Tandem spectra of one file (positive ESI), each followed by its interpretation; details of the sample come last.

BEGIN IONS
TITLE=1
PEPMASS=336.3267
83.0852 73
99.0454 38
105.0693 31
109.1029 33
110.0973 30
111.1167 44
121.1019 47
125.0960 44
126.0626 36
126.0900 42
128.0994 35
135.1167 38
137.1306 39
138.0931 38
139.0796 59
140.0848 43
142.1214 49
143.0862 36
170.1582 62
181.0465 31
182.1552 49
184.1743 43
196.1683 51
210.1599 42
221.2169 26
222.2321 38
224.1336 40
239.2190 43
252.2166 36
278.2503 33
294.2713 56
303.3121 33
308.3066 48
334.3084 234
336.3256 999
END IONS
Ion formula C22H42NO+; adduct and structure open. This scan alone may not settle the call. Retention time: 6.7 min.

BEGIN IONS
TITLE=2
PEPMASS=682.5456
89.0605 47
133.0858 43
339.3255 999 C22H43O2+
340.3301 224
538.5189 190 C34H68NO3+
539.5222 88
665.5219 76 C36H73O10+ (loss of NH3)
682.5423 106
END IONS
C36H76NO10+; most likely C36H72O10 as [M+NH4]+. No structure assigned. Estimated probability 0.86. Retention time: 6.9 min.
Ranked candidates for C36H72O10 [M+NH4]+: 0.18 CCCCCCCCCCCCCCCCCCCC(=O)OCCOCCOCCOCCOCCOCCOCCOCCO (in silico) | 0.05 CCCCCCCCC=CCCCCCCCCOCCOCCOCCOCCOCCOCCOCCOCCOCCO | 0.77 none of these

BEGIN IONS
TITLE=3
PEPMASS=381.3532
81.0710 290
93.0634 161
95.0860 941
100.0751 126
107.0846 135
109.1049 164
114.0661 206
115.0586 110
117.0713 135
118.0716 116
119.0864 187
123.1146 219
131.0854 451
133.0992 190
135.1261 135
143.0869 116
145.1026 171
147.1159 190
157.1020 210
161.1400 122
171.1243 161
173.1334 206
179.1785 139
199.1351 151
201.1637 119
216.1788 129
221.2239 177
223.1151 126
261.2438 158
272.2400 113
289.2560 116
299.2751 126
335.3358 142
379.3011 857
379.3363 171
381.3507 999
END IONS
Fragments with one fitting formula: 173.1334 C13H17+, 161.1400 C6H17N4O+, 157.1020 C12H13+, 131.0854 C10H11+, 119.0864 C9H11+, 114.0661 C4H8N3O+, 95.0860 C7H11+. No confident formula. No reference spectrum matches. Retention time: 7.0 min.

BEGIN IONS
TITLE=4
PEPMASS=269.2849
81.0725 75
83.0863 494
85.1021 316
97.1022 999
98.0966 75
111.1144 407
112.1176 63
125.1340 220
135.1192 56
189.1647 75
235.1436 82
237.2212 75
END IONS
Fragments with one fitting formula: 97.1022 C7H13+, 85.1021 C6H13+, 83.0863 C6H11+. No confident formula. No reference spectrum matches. Retention time: 7.1 min.

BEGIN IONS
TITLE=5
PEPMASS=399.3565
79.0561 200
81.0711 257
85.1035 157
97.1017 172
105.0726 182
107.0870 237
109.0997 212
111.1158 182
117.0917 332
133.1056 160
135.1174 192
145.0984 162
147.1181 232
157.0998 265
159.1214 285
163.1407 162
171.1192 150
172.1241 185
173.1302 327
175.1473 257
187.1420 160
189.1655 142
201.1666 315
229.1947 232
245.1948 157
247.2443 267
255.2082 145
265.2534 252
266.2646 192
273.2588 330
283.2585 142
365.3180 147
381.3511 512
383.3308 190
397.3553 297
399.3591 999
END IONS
Fragments with one fitting formula: 135.1174 C10H15+, 117.0917 C6H13O2+, 97.1017 C7H13+. No confident formula. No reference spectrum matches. Retention time: 7.1 min.

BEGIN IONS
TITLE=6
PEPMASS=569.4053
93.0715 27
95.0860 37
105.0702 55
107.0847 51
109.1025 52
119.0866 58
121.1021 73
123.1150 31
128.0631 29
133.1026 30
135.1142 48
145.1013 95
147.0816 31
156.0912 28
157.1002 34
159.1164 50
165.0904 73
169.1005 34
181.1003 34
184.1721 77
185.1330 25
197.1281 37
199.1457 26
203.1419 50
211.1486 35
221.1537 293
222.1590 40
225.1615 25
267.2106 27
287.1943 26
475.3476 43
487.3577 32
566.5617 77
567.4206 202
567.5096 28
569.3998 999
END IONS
Fragments with one fitting formula: 159.1164 C12H15+, 145.1013 C11H13+, 121.1021 C9H13+, 119.0866 C9H11+, 105.0702 C8H9+, 95.0860 C7H11+. No confident formula. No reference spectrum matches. Retention time: 7.1 min.

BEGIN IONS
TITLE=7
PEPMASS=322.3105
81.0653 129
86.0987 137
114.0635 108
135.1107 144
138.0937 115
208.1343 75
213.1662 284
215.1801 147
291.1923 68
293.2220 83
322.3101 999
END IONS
Best ion formula, uncertain: C21H40NO+. This scan alone may not settle the call. Some main peaks are unassigned, so the spectrum may be mixed. Retention time: 7.1 min.

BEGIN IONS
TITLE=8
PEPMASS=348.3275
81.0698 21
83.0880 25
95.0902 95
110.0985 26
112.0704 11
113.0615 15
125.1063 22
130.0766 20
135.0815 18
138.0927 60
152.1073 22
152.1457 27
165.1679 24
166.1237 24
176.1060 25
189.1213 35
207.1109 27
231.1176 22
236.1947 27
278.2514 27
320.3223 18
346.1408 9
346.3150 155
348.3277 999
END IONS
Fragments with one fitting formula: 166.1237 C10H16NO+, 135.0815 C9H11O+, 81.0698 C6H9+. No confident formula. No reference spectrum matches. Retention time: 7.2 min.

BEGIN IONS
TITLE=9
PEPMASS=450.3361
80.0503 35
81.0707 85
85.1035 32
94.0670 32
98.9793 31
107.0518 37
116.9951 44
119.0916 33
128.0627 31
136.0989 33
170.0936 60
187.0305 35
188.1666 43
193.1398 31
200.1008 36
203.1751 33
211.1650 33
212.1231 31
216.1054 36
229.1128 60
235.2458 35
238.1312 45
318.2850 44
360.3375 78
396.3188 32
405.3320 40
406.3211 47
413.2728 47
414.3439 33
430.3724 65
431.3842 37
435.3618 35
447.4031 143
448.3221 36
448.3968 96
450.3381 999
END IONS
Fragments with one fitting formula: 81.0707 C6H9+, 80.0503 C5H6N+. No confident formula. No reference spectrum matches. Retention time: 7.3 min.

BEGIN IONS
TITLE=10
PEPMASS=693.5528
109.1018 41 C8H13+
266.2816 53
284.2947 42 C18H38NO+
308.2940 81 C20H38NO+
320.2921 91
326.3062 96 C20H40NO2+
534.5269 77 C35H68NO2+
535.5291 53
552.5352 999 C35H70NO3+
553.5399 294
554.5433 88
END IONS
Probably PE-Cer 35:0;O3, C37H77N2O7P, as [M+H]+. Estimated probability 0.88. Retention time: 7.3 min.

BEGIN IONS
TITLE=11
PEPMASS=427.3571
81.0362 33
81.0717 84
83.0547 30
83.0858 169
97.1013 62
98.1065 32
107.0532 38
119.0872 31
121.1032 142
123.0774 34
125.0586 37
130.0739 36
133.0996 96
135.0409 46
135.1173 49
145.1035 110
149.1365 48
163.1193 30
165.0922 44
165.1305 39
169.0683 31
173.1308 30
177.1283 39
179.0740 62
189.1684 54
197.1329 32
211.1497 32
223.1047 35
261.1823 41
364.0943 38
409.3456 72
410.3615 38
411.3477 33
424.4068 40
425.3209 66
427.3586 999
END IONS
Ion formula C29H47O2+; adduct and structure open. Retention time: 7.3 min.

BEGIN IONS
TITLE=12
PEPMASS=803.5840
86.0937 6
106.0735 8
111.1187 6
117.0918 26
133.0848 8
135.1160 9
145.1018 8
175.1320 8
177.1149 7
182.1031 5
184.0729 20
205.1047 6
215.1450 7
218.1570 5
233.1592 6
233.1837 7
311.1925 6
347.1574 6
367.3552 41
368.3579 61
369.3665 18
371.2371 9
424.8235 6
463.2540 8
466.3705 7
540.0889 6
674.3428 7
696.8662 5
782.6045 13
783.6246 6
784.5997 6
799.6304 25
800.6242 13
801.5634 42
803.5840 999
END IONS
Fragments with one fitting formula: 145.1018 C11H13+, 117.0918 C6H13O2+. No confident formula. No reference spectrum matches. Retention time: 7.4 min.

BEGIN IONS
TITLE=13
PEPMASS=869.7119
98.9848 999 H4O4P+
116.9953 89
267.1732 173 C12H28O4P+
435.3601 191 C24H52O4P+
436.3616 41
END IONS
Best ion formula, uncertain: C48H103O8P2+. Another ion of the same compound would help confirm this. Estimated probability 0.60. Retention time: 7.4 min.

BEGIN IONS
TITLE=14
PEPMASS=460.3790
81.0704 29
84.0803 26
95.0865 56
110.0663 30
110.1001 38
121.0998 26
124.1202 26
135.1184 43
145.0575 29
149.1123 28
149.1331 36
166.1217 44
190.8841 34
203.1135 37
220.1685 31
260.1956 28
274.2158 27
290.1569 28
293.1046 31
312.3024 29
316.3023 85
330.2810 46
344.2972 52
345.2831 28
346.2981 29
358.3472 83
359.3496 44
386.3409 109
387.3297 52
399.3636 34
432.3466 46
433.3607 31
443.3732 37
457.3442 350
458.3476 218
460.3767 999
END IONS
Best ion formula, uncertain: C29H50NO3+. Retention time: 7.6 min.

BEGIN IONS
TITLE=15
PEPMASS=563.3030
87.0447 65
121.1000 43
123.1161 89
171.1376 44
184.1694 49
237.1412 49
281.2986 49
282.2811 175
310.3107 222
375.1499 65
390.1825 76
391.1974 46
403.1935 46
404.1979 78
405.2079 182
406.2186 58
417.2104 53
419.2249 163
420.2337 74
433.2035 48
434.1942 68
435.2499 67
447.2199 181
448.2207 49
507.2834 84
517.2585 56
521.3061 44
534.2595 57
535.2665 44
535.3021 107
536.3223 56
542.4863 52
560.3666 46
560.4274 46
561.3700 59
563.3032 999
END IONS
Fragments with one fitting formula: 123.1161 C9H15+, 87.0447 C4H7O2+. No confident formula. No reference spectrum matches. Retention time: 7.7 min.

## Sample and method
Organism: Homo sapiens
Mass spectrometer: maXis
Method: RP C18 LC-MS/MS positive, maXis qTOF
Extract: 90% ethanol
Material: feces (swab extract)
Dataset: AMG 500 antibiotics 09222016
Keywords: Fecal, American Gut, antibiotic
